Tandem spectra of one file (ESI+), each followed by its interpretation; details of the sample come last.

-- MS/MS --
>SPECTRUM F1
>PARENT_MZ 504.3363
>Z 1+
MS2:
(87.0437, 68) = C4H7O2+
(89.0592, 853) = C4H9O2+
(90.0626, 86)
(107.0697, 75) = C4H11O3+
(131.0693, 56) = C6H11O3+
(133.0854, 999) = C6H13O3+
(134.0887, 158)
(177.1114, 233) = C8H17O4+
(178.1159, 61)
(221.1372, 33)
(459.1714, 38)
(473.1584, 44)
(487.1635, 88)
Interpretation: [M+NH4]+ of C22H46O11; best candidate, uncertain: CCOCCOCCOCCOCCOCCOCCOCCOCCOCCOCCO. Class: Organooxygen compounds. Elutes at 3.6 min.
Chance of each structure for C22H46O11 [M+NH4]+: CCOCCOCCOCCOCCOCCOCCOCCOCCOCCOCCO (61%) | OCCOCCOCCOCCOCCCCOCCOCCOCCOCCOCCO (3%) | other (36%)

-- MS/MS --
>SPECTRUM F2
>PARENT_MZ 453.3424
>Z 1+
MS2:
(114.0909, 33) = C6H12NO+
(209.1642, 109) = C12H21N2O+
(226.1907, 33) = C12H24N3O+
(227.1750, 28)
(228.1590, 58) = C12H22NO3+
(322.2479, 282) = C18H32N3O2+
(323.2518, 66)
(340.2576, 69) = C18H34N3O3+
(435.3317, 766) = C24H43N4O3+ loss of H2O
(436.3349, 286)
(437.3377, 26)
(453.3420, 999) = precursor
Interpretation: [M+H]+ of C24H44N4O4; best candidate, uncertain: O=C1CCCCCNC(=O)CCCCCNC(=O)CCCCCNC(=O)CCCCCN1. Class: Lactams. Elutes at 3.8 min.
Chance of each structure for C24H44N4O4 [M+H]+: O=C1CCCCCNC(=O)CCCCCNC(=O)CCCCCNC(=O)CCCCCN1 (65%) | other (35%)

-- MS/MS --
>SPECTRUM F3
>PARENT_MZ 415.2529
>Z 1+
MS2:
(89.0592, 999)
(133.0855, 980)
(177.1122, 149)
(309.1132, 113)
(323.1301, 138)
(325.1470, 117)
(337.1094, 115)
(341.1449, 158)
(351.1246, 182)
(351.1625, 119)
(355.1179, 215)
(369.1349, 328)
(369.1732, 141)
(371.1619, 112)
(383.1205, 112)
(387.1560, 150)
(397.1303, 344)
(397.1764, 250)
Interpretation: Ion formula C18H39O10+; adduct and structure open. This scan alone may not settle the call. Elutes at 3.5 min.

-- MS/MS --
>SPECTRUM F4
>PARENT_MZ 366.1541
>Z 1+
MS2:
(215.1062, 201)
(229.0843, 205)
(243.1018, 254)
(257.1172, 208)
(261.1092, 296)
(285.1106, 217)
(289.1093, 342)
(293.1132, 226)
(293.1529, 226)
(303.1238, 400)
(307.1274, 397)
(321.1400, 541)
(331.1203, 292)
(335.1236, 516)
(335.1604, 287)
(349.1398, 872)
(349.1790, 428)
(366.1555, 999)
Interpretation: Best ion formula, uncertain: C18H24NO7+. Elutes at 4.0 min.

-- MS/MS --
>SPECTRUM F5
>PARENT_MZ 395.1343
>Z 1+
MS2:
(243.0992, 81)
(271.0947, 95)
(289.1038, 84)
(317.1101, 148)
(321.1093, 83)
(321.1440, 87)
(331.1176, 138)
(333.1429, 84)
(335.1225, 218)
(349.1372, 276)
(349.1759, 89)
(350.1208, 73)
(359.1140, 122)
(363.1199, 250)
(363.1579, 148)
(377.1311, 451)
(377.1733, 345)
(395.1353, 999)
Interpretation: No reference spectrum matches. No formula scored well. Losses from the precursor: CH2O2 + H2O to 331.1176. Elutes at 3.5 min.

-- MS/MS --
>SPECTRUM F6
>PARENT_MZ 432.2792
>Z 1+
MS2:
(87.0436, 44) = C4H7O2+
(89.0591, 835) = C4H9O2+ from *CCOCCO
(107.0695, 76) = C4H11O3+ from *OCCOCCO
(131.0697, 31)
(133.0853, 999) = C6H13O3+ from *CCOCCOCCO
(177.1114, 250) = C8H17O4+ from *CCOCCOCCOCCO
(372.1497, 35)
(386.1236, 37)
(386.1665, 46)
(414.1250, 31)
(414.1625, 95)
(415.2518, 37)
Interpretation: Likely Nonaethylene glycol, OCCOCCOCCOCCOCCOCCOCCOCCOCCO (C18H38O10, [M+NH4]+). Class: Organooxygen compounds. Elutes at 3.3 min.
Chance of each structure for C18H38O10 [M+NH4]+: Nonaethylene glycol, OCCOCCOCCOCCOCCOCCOCCOCCOCCO (85%) | other (15%)

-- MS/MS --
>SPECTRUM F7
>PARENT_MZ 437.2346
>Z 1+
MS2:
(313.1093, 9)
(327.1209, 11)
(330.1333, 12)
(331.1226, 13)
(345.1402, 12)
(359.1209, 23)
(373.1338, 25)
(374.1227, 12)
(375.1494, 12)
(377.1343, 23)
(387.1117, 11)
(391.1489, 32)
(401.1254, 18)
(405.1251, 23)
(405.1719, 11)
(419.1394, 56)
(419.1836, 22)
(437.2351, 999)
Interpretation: Best ion formula, uncertain: C18H38NaO10+. Another ion of the same compound would help confirm this. Elutes at 3.3 min.

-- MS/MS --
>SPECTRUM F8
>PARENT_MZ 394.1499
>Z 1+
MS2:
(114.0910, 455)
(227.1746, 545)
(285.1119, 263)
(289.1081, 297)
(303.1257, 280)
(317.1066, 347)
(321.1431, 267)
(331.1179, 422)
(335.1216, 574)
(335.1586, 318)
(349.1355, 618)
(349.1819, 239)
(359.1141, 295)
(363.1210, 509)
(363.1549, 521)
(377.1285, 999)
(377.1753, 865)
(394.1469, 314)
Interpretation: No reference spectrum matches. No formula scored well. Small ions: 114.0910 C6H12NO+. Elutes at 3.7 min.

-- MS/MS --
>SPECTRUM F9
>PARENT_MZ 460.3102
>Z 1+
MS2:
(87.0436, 43) = C4H7O2+
(89.0591, 758) = C4H9O2+
(107.0699, 63) = C4H11O3+
(131.0696, 32)
(133.0854, 999) = C6H13O3+
(177.1115, 292) = C8H17O4+
(221.1380, 53) = C10H21O5+
(414.1672, 42)
(415.2526, 89) = C18H39O10+ loss of C2H7N
(428.1889, 32)
(442.1554, 102)
(442.2142, 51)
Interpretation: [M+NH4]+ of C20H42O10; best candidate, uncertain: PEG-10EO, CCOCCOCCOCCOCCOCCOCCOCCOCCOCCO. Class: Organooxygen compounds. Elutes at 3.3 min.
Chance of each structure for C20H42O10 [M+NH4]+: PEG-10EO, CCOCCOCCOCCOCCOCCOCCOCCOCCOCCO (52%) | other (48%)

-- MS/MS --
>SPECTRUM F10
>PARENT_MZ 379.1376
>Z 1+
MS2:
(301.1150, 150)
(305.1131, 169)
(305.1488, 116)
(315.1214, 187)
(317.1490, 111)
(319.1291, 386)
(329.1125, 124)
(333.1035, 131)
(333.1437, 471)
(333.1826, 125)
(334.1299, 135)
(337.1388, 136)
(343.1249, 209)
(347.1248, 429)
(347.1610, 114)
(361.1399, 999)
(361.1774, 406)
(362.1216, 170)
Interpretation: Best ion formula, uncertain: C19H23O8+. This spectrum alone may not be enough to confirm it. Elutes at 3.3 min.

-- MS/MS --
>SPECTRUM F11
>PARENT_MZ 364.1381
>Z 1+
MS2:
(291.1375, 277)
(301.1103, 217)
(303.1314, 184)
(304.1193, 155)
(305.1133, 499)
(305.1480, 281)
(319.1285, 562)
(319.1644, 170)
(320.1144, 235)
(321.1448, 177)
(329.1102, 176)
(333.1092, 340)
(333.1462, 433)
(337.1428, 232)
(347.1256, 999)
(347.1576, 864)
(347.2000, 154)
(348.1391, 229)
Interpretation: Ion formula C18H22NO7+; adduct and structure open. This scan alone may not settle the call. Elutes at 3.4 min.

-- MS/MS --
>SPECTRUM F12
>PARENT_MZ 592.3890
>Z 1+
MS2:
(87.0436, 98) = C4H7O2+
(89.0592, 902) = C4H9O2+
(107.0696, 63) = C4H11O3+
(130.0856, 33)
(131.0699, 47) = C6H11O3+
(133.0854, 999) = C6H13O3+
(177.1114, 202) = C8H17O4+
Interpretation: Ion C26H58NO13+, likely [M+NH4]+ of C26H54O13; structure open. Class: Organooxygen compounds. Elutes at 4.0 min.
Chance of each structure for C26H54O13 [M+NH4]+: CCOCCOCCOCCOCCOCCOCCOCCOCCOCCOCCOCCOCCO (43%) | OCCOCCOCCOCCOCCOCCCCOCCOCCOCCOCCOCCOCCO (5%) | other (52%)

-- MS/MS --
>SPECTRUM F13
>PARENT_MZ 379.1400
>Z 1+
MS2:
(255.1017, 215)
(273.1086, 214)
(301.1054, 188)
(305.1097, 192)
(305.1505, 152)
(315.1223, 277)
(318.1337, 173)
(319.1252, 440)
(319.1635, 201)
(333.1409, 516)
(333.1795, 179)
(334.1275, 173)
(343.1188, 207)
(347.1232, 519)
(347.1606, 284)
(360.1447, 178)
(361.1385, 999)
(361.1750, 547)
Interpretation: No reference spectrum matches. No formula scored well. Losses from the precursor: 2 H2O to 343.1188, CH2O2 + H2O to 315.1223. Elutes at 3.8 min.

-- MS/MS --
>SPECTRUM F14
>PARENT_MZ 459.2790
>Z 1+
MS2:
(87.0436, 70) = C4H7O2+
(89.0592, 999) = C4H9O2+ from *CCOCCO
(107.0697, 88) = C4H11O3+ from *OCCOCCO
(130.0857, 30)
(131.0698, 37)
(133.0855, 814) = C6H13O3+ from *CCOCCOCCO
(177.1115, 104) = C8H17O4+ from *CCOCCOCCOCCO
(381.1365, 33)
(395.1514, 36)
(413.1284, 32)
(413.1706, 48)
(427.1490, 31)
(441.1249, 41)
(441.1644, 56)
Interpretation: Likely decaethylene glycol, OCCOCCOCCOCCOCCOCCOCCOCCOCCOCCO (C20H42O11, [M+H]+). Class: Organooxygen compounds. Elutes at 3.7 min.
Chance of each structure for C20H42O11 [M+H]+: decaethylene glycol, OCCOCCOCCOCCOCCOCCOCCOCCOCCOCCO (88%) | other (12%)

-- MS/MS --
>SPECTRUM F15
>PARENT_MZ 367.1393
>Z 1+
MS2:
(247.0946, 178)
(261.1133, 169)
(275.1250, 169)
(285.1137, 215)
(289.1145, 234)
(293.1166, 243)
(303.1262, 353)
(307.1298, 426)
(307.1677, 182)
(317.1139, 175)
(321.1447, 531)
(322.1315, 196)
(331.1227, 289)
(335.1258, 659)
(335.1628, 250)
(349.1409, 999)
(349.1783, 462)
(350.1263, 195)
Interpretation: Best ion formula, uncertain: C18H23O8+. This scan alone may not settle the call. Elutes at 3.7 min.

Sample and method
Source given for the study: environmental samples
Acquired on: Q Exactive
Study design: Deep (>500 m) Pacific Ocean seawater samples from several sites were analysed for refractory dissolved organic matter by untargeted mass spectrometry. The design is descriptive across sampling sites, with blanks and standards as controls.
Sample metadata: material: deep seawater dissolved organic matter; setting: GOSHIP cruise, Pacific, deep water (>500 m)
Data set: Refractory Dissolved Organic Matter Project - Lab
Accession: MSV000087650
